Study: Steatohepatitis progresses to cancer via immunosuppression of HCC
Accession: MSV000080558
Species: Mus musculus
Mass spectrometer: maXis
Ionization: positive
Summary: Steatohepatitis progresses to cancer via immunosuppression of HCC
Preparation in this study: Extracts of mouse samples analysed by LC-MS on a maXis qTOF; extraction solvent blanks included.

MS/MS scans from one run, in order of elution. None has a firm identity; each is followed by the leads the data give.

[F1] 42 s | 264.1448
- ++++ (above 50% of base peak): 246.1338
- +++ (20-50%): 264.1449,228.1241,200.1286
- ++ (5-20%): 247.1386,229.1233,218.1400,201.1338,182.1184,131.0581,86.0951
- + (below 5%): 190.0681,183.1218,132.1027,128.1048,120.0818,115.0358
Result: Ion formula C11H22NO6+; adduct and structure open. A better scan would help confirm this.
Assigned peaks: 86.0951 C5H12N+ (loss of C6H10O6) | 200.1286 C10H18NO3+ (loss of CH2O2 + H2O) | 246.1338 C11H20NO5+ (loss of H2O) | 264.1449 precursor

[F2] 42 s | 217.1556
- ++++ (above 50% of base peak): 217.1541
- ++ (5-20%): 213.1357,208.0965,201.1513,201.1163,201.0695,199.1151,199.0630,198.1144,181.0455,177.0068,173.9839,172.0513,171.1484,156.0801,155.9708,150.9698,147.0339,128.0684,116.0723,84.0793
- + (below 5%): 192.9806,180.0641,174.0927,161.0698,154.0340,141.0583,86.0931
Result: Tentative composition C10H21N2O3+. A better scan would help confirm this.

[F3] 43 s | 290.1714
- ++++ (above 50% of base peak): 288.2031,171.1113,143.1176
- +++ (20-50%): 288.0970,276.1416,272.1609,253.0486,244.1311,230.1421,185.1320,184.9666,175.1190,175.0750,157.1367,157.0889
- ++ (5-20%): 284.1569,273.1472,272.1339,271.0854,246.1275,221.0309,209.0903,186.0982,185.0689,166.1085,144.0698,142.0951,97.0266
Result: Tentative composition C12H24N3O5+.

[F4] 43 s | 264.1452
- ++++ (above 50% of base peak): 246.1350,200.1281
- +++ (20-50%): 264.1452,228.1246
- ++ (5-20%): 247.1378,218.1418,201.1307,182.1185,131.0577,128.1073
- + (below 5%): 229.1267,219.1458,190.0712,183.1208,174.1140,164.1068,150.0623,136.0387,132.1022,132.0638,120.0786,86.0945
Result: Ion formula C11H22NO6+; adduct and structure open. A better scan would help confirm this.

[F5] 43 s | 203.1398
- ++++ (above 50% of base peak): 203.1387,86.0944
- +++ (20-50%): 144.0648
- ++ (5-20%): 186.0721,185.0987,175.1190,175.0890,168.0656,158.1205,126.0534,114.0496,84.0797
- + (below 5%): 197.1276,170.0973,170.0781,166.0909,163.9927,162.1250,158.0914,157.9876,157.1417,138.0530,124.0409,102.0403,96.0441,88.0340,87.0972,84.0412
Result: Ion formula C9H19N2O3+; adduct and structure open.

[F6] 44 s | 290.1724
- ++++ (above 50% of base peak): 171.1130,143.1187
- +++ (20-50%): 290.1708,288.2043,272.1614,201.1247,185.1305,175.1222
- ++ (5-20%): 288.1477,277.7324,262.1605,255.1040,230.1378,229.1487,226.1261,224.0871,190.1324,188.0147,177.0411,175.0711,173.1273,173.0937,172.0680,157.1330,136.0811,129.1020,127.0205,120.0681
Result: Tentative composition C12H24N3O5+. A better scan would help confirm this.

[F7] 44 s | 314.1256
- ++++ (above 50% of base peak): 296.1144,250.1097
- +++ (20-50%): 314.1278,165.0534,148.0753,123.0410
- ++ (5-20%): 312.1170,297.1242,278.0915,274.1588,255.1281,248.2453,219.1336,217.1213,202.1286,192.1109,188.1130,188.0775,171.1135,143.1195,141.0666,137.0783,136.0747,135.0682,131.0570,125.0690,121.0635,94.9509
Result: Tentative composition C14H20NO7+. A better scan would help confirm this.

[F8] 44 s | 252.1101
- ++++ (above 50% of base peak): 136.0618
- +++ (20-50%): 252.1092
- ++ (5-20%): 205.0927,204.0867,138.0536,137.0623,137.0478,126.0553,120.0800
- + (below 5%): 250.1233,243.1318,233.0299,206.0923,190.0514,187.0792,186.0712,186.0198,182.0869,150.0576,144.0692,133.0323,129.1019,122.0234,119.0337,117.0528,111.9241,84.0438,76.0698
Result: [M+H]+ of C10H13N5O3; a weak lead is Deoxyadenosine, Nc1ncnc2c1ncn2C1CC(O)C(CO)O1 or something close to it.
Chance of each structure for C10H13N5O3 [M+H]+: cordycepin, Nc1ncnc2c1ncn2C1OC(CO)CC1O, p=0.22 | Deoxyadenosine, Nc1ncnc2c1ncn2C1CC(O)C(CO)O1, p=0.07 | 5'-deoxyadenosine, CC1OC(n2cnc3c(N)ncnc32)C(O)C1O, p=0.04 | [2-[(6-aminopurin-9-yl)methyl]-1,3-dioxolan-4-yl]methanol, Nc1ncnc2c1ncn2CC1OCC(CO)O1, p=0.03 | not listed, p=0.64
Assigned peaks: 120.0800 C8H10N+ (loss of C2H4N4O3) | 126.0553 C6H8NO2+ (loss of C4H6N4O) | 136.0618 C5H6N5+ (loss of C5H8O3) | 138.0536 C7H8NO2+ (loss of C3H6N4O) | 204.0867 C9H10N5O+ (loss of CH4O2) | 252.1092 precursor

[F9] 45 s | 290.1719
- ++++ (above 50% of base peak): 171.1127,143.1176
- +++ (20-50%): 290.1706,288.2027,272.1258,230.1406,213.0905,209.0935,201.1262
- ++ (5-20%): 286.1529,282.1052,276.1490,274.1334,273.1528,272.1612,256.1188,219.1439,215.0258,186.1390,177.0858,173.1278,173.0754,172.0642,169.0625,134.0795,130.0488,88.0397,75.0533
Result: Tentative composition C12H24N3O5+.

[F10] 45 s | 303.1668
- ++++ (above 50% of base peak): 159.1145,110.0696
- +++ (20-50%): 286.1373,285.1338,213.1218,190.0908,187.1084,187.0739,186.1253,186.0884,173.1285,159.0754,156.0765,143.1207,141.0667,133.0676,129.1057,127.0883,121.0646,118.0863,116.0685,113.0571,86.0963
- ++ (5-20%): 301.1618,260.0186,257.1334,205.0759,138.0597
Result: Tentative composition C12H23N4O5+. The call may need more than this one scan.

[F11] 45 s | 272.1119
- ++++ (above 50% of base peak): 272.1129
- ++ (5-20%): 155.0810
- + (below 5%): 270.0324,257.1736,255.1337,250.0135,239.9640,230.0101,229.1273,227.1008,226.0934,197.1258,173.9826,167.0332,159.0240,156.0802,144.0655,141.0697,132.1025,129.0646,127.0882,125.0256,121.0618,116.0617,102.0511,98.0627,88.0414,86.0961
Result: By mass alone: 144.0655 C6H10NO3+, 141.0697 C11H9+, 129.0646 C5H9N2O2+, 86.0961 C5H12N+.

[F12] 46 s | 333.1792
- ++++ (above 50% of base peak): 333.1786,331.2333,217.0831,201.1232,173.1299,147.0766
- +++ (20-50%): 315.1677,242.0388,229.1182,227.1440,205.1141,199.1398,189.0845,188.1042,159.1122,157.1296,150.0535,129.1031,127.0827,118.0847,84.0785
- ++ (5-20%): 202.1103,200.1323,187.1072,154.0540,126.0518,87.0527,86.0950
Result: Tentative composition C16H26N2NaO4+.
Assigned peaks: 126.0518 C4H9NNaO2+ | 127.0827 C4H12N2NaO+ | 150.0535 C8H8NO2+ (loss of C8H18NNaO2) | 159.1122 C7H15N2O2+ (loss of C9H11NaO2) | 187.1072 C8H15N2O3+ (loss of C8H11NaO) | 188.1042 C10H15NNaO+ (loss of C6H11NO3) | 189.0845 C5H14N2NaO4+ (loss of C11H12) | 199.1398 C8H20N2NaO2+ (loss of C8H6O2) | 217.0831 C11H14NaO3+ (loss of C5H12N2O) | 315.1677 C16H24N2NaO3+ (loss of H2O) | 333.1786 precursor

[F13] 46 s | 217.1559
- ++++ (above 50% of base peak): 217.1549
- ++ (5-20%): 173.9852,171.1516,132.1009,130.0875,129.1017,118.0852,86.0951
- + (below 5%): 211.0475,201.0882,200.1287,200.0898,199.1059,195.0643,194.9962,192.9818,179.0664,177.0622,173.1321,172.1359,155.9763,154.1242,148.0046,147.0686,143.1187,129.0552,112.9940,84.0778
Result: Tentative composition C10H21N2O3+.

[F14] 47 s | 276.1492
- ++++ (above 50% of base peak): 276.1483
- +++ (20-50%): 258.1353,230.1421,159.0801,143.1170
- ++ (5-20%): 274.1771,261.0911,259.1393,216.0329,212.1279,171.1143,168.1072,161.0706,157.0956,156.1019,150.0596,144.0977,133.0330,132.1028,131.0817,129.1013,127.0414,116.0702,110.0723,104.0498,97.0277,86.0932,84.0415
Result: Losses from the precursor: CH2O2 to 230.1421. By mass alone: 156.1019 C8H14NO2+, 104.0498 C7H6N+.

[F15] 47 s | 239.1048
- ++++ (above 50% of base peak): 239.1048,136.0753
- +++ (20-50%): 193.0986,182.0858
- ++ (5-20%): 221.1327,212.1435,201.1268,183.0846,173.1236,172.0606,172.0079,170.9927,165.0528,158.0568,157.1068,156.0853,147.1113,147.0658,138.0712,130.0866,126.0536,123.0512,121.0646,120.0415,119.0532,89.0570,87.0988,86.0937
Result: Losses from the precursor: CH2O2 to 193.0986. By mass alone: 147.1113 C6H15N2O2+, 130.0866 C6H12NO2+, 121.0646 C8H9O+.

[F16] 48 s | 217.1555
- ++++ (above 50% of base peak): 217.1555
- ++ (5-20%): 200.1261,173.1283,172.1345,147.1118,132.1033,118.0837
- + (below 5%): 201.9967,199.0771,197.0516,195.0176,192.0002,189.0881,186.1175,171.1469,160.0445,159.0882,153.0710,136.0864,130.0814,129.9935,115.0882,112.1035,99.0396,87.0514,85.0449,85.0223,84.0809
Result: By mass alone: 147.1118 C6H15N2O2+, 84.0809 C5H10N+.

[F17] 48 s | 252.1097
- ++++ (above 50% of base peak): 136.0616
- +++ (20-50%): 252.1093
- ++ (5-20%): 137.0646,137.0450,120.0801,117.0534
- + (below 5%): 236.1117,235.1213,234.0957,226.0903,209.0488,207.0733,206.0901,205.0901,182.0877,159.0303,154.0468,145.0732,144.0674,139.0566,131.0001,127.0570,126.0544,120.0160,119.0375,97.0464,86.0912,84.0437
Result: Tentatively Deoxyadenosine, Nc1ncnc2c1ncn2C1CC(O)C(CO)O1 (C10H13N5O3, [M+H]+).
Chance of each structure for C10H13N5O3 [M+H]+: Deoxyadenosine, Nc1ncnc2c1ncn2C1CC(O)C(CO)O1, p=0.55 | 5'-deoxyadenosine, CC1OC(n2cnc3c(N)ncnc32)C(O)C1O, p=0.04 | cordycepin, Nc1ncnc2c1ncn2C1OC(CO)CC1O, p=0.04 | not listed, p=0.37
Assigned peaks: 117.0534 C5H9O3+ (loss of C5H5N5) | 120.0801 C8H10N+ (loss of C2H4N4O3) | 126.0544 C6H8NO2+ (loss of C4H6N4O) | 136.0616 C5H6N5+ (loss of C5H8O3) | 137.0450 C5H5N4O+ (loss of C5H9NO2) | 252.1093 precursor

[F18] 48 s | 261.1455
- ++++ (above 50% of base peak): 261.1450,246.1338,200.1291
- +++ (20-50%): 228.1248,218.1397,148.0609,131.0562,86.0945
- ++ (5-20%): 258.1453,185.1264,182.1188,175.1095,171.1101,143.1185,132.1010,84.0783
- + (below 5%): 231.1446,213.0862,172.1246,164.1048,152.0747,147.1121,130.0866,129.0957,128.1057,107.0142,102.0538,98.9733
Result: Ion formula C11H21N2O5+; adduct and structure open. A better scan would help confirm this.

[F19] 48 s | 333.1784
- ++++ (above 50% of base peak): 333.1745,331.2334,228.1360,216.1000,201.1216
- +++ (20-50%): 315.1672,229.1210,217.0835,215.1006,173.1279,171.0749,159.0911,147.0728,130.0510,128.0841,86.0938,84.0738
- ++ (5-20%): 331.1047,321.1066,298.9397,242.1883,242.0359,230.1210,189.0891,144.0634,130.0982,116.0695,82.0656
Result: Tentative composition C13H25N4O6+. The call may need more than this one scan.
Assigned peaks: 82.0656 C5H8N+ | 116.0695 C5H10NO2+ | 159.0911 C10H11N2+ (loss of C3H14N2O6) | 171.0749 C7H11N2O3+ (loss of C6H14N2O3) | 173.1279 C8H17N2O2+ (loss of C5H8N2O4) | 189.0891 C10H11N3O+• | 201.1216 C9H17N2O3+ (loss of C4H8N2O3) | 215.1006 C9H15N2O4+ (loss of C4H10N2O2) | 216.1000 C11H12N4O+• | 217.0835 C11H11N3O2+• | 333.1745 precursor
